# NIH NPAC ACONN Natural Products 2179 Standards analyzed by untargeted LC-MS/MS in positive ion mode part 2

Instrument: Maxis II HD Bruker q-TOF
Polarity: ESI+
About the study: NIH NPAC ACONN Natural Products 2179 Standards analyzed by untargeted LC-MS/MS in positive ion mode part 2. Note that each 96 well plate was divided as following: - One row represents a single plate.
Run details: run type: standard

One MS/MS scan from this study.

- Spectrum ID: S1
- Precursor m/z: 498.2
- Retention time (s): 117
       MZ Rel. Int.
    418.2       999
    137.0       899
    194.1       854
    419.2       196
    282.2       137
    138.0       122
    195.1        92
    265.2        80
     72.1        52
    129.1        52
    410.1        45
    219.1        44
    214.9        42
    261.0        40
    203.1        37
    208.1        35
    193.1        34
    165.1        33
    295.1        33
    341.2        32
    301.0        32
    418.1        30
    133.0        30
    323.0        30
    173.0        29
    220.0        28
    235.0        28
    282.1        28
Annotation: Ion formula probably C21H28N3O9S+. Estimated probability 0.59.
Candidates for C21H27N3O9S [M+H]+, with the chance of each: 12% O=C(NCCCCNCCCNC(=O)c1cc(OS(=O)(=O)O)ccc1O)c1cc(O)ccc1O (in silico); 88% none of these
